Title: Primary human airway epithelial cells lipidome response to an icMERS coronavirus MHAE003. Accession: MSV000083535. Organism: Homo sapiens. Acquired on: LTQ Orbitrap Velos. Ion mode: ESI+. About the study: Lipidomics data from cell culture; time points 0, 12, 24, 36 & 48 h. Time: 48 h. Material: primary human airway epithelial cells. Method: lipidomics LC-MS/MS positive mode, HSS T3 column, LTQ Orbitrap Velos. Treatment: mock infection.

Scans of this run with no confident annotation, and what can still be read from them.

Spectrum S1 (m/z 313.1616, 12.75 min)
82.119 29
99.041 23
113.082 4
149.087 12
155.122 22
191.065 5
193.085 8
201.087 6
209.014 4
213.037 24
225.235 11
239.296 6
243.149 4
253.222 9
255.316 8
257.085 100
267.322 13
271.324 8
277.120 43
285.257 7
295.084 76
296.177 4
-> Best ion formula, uncertain: C14H26NaO6+. This scan alone may not settle the call. Some main peaks are unassigned, so the spectrum may be mixed.

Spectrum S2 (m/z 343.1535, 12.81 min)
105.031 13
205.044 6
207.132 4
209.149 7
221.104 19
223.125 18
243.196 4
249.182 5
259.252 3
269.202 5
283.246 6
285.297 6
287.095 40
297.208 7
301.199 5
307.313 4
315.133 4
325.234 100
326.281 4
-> Best ion formula, uncertain: C20H23O5+. This scan alone may not settle the call. Some main peaks are unassigned, so the spectrum may be mixed.

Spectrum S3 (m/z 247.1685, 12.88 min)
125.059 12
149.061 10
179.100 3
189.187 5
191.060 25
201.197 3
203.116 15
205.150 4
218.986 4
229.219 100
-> Ion formula C16H23O2+; adduct and structure open. This scan alone may not settle the call. Some main peaks are unassigned, so the spectrum may be mixed.

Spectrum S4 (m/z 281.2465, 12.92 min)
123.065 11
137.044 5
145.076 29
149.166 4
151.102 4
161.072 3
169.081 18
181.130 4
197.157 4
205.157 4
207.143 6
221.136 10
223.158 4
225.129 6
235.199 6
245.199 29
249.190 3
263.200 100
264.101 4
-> Best ion formula, uncertain: C18H33O2+. This scan alone may not settle the call. Some main peaks are unassigned, so the spectrum may be mixed.

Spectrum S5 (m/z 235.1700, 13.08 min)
105.033 2 C7H5O+
109.101 1 C8H13+
113.060 1 C6H9O2+
135.080 1 C9H11O+
149.059 1 C9H9O2+
151.075 2 C9H11O2+
161.096 1 C11H13O+
165.091 2 C10H13O2+
175.112 1 C12H15O+
177.091 1 C11H13O2+
178.094 2
178.122 3
179.106 5 C11H15O2+
179.126 1
189.127 1 C13H17O+
193.020 1
193.123 1 C12H17O2+
216.147 1
217.122 1
217.159 1 C15H21O+
217.195 1
235.169 100 C15H23O2+ (precursor)
-> Likely formula C15H22O2 ([M+H]+, ion C15H23O2+).

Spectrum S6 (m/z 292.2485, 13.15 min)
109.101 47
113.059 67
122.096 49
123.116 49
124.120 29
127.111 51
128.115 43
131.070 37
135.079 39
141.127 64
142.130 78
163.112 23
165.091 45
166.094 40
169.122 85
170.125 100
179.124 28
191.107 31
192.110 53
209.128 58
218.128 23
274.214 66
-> No confident formula. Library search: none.

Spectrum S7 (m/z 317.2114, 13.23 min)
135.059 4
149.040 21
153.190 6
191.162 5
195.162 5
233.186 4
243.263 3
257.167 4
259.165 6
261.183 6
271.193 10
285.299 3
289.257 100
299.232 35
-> Ion formula C20H29O3+; adduct and structure open. This scan alone may not settle the call. Some main peaks are unassigned, so the spectrum may be mixed.

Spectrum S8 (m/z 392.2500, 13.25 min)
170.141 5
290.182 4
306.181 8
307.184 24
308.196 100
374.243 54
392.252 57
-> Candidate ion formulas, none certain: C19H35N3NaO4+ (97% of fragment height); C21H34N3O4+ (76% of fragment height). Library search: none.
